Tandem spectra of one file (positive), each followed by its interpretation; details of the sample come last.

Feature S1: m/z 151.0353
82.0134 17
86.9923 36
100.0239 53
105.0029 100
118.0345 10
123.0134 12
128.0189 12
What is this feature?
Probably not a sample metabolite as such: magnesium adduct ion, MgC5H7N2O2+. Observed at 1.5 min.

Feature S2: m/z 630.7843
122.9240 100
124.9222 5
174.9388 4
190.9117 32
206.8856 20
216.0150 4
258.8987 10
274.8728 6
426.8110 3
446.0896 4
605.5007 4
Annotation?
Reads as inorganic or metal-containing ion. Observed at 1.6 min.

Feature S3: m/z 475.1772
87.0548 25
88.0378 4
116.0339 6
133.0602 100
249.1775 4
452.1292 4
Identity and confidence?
Low-mass fragments fit 116.0339 C4H6NO3+, 87.0548 C3H7N2O+. Observed at 1.8 min.

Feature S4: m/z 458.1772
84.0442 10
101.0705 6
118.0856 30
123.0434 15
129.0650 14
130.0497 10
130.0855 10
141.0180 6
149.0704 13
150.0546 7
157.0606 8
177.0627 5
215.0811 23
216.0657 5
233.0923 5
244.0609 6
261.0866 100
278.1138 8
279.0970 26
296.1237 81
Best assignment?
Losses from the precursor: C6H10O5 to 296.1237. Low-mass fragments fit 157.0606 C6H9N2O3+, 141.0180 C6H5O4+, 130.0855 C6H12NO2+, 130.0497 C5H8NO3+, 129.0650 C5H9N2O2+, 123.0434 C7H7O2+, 118.0856 C5H12NO2+, 101.0705 C4H9N2O+, 84.0442 C4H6NO+. Observed at 1.8 min.

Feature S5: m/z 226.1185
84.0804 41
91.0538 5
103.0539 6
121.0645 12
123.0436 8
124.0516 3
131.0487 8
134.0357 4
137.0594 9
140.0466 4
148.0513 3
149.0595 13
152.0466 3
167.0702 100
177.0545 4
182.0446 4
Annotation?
Ion formula probably C10H16N3O3+. Observed at 1.8 min.
Peak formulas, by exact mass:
84.0804 C5H10N+ loss of C5H6N2O3
91.0538 C7H7+ loss of C3H9N3O3
103.0539 C8H7+ loss of C2H9N3O3
121.0645 C8H9O+ loss of C2H7N3O2
123.0436 C7H7O2+ loss of C3H9N3O
131.0487 C9H7O+ loss of CH9N3O2
137.0594 C8H9O2+ loss of C2H7N3O
149.0595 C9H9O2+ loss of CH7N3O
167.0702 C9H11O3+ loss of CH5N3

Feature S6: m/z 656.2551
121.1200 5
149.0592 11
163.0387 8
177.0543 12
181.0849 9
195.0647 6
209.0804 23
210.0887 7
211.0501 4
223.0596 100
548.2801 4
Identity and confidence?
Ion formula probably C30H42NO15+. Observed at 1.9 min.
Peak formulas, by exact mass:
149.0592 C9H9O2+
163.0387 C9H7O3+
177.0543 C10H9O3+
181.0849 C10H13O3+
195.0647 C10H11O4+
209.0804 C11H13O4+
223.0596 C11H11O5+

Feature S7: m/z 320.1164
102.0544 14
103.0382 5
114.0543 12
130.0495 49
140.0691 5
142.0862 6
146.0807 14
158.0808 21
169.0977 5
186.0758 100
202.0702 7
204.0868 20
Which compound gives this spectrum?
Ranked ion formulas (unconfirmed): C13H22NO6S+ 0.50. Low-mass fragments fit 158.0808 C7H12NO3+, 146.0807 C6H12NO3+, 142.0862 C7H12NO2+, 130.0495 C5H8NO3+, 114.0543 C5H8NO2+, 103.0382 C4H7O3+, 102.0544 C4H8NO2+. Observed at 2.1 min.

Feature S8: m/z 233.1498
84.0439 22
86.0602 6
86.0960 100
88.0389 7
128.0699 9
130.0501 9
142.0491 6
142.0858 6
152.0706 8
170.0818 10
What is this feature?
Tentatively 2-[3-(dimethylamino)propylamino]pentanedioic acid, CN(C)CCCNC(CCC(=O)O)C(=O)O (C10H20N2O4, [M+H]+). Likely class: Carboxylic acids and derivatives. Observed at 2.7 min.
Peak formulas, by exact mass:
84.0439 C4H6NO+ loss of C6H15NO3
86.0602 C4H8NO+ loss of C6H13NO3
86.0960 C5H12N+ loss of C5H9NO4
88.0389 C3H6NO2+ loss of C7H15NO2
128.0699 C6H10NO2+ loss of C4H11NO2
130.0501 C5H8NO3+ loss of C5H13NO
142.0858 C7H12NO2+ loss of C3H9NO2
152.0706 C8H10NO2+ loss of C2H11NO2
Ranked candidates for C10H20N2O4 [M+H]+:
0.63 2-[3-(dimethylamino)propylamino]pentanedioic acid, CN(C)CCCNC(CCC(=O)O)C(=O)O
0.05 NCCCCCNC(CCC(=O)O)C(=O)O (in silico)
0.32 other

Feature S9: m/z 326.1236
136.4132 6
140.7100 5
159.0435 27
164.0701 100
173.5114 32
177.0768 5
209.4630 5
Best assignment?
Ion formula probably C15H20NO7+. Observed at 3.4 min.
Peak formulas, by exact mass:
159.0435 C10H7O2+ loss of C5H13NO5
164.0701 C9H10NO2+ loss of C6H10O5

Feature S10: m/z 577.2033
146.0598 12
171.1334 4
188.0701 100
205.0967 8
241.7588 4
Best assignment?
Ranked ion formulas (unconfirmed): C27H33N2O12+ 0.30. Observed at 5.6 min.

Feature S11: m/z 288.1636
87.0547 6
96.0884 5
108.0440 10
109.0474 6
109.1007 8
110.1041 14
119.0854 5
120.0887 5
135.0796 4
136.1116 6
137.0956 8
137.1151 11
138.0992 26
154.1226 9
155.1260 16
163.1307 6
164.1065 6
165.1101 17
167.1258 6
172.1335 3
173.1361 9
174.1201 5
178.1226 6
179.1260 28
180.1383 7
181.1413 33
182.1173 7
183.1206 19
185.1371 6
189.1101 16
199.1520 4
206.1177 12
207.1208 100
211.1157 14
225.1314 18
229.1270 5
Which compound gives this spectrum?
Ion formula C13H23N2O5+; adduct and structure open. What was isolated is the M+1 isotope of that ion. Observed at 5.9 min.

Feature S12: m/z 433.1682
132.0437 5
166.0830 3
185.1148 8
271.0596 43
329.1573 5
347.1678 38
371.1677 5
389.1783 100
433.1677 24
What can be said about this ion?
Likely formula C17H30O11 ([M+Na]+, ion C17H30NaO11+). Observed at 7.1 min.

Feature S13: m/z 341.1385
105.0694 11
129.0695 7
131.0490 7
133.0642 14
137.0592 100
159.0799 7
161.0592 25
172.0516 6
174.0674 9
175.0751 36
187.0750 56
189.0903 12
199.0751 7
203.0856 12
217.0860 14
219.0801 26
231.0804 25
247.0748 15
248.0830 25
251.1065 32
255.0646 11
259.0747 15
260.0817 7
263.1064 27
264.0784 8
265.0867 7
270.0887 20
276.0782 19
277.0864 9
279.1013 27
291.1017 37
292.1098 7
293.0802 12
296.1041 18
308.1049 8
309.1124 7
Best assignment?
[M+H-H2O]+ of C20H22O6; a weak lead is pinoresinol, COc1cc(C2OCC3C(c4ccc(O)c(OC)c4)OCC23)ccc1O or something close to it. Observed at 7.8 min.
Peak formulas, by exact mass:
105.0694 C8H9+
129.0695 C10H9+
131.0490 C9H7O+
133.0642 C9H9O+
137.0592 C8H9O2+
159.0799 C11H11O+ loss of C9H10O4
161.0592 C10H9O2+ loss of C10H12O3
175.0751 C11H11O2+ loss of C9H10O3
187.0750 C12H11O2+ loss of C8H10O3
189.0903 C12H13O2+ loss of C8H8O3
199.0751 C13H11O2+ loss of C7H10O3
203.0856 C16H11+ loss of C4H10O5
217.0860 C13H13O3+ loss of C7H8O2
219.0801 C16H11O+ loss of C4H10O4
231.0804 C17H11O+ loss of C3H10O4
247.0748 C17H11O2+ loss of C3H10O3
248.0830 C17H12O2+•
251.1065 C17H15O2+ loss of C3H6O3
255.0646 C15H11O4+ loss of C5H10O
259.0747 C18H11O2+ loss of C2H10O3
263.1064 C18H15O2+ loss of C2H6O3
270.0887 C16H14O4+•
279.1013 C18H15O3+ loss of C2H6O2
293.0802 C18H13O4+ loss of C2H8O
296.1041 C18H16O4+•
Ranked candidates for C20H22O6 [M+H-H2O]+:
0.32 pinoresinol, COc1cc(C2OCC3C(c4ccc(O)c(OC)c4)OCC23)ccc1O
0.10 COc1ccc(C2OCC3C(c4ccc(OC)c(O)c4)OCC23)cc1O
0.06 COc1ccc(C2OCC3C(c4ccc(O)c(OC)c4)OCC23)cc1O
0.06 COc1cc(C2c3cc(O)c(OC)cc3CC3C(O)OCC23)ccc1O
0.46 other

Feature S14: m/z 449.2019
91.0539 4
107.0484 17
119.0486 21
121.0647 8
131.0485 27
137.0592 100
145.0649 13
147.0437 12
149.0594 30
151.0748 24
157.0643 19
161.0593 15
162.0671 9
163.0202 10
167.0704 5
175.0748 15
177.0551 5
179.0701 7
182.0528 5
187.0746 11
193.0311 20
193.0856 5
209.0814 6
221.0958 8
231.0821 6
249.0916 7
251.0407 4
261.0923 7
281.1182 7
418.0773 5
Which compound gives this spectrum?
Low-mass fragments fit 151.0748 C9H11O2+, 137.0592 C8H9O2+, 121.0647 C8H9O+, 107.0484 C7H7O+. Observed at 8.4 min.

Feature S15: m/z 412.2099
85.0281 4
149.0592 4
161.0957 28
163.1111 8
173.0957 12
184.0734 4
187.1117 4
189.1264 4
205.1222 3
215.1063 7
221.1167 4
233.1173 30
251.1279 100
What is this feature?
Ion formula probably C17H35NO8P+. A better scan would help confirm this. Observed at 8.6 min.
Peak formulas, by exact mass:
85.0281 C4H5O2+
161.0957 C11H13O+
163.1111 C11H15O+
173.0957 C12H13O+
189.1264 C13H17O+
215.1063 C14H15O2+ loss of C3H20NO6P
233.1173 C14H17O3+ loss of C3H18NO5P
251.1279 C14H19O4+ loss of C3H16NO4P

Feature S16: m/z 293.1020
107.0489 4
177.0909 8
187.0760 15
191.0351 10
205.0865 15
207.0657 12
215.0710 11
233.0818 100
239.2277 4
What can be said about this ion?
Ion formula probably C15H17O6+. This ion alone may not settle the call. Observed at 8.6 min.

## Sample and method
Organism or sample type: Sorghum bicolor
MS platform: Orbitrap Fusion
Method: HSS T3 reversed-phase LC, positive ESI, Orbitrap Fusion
Strain: accession PI29
Material: root
Project: Sorghum Root Metabolomics
Tags: Sorghum, root, plant
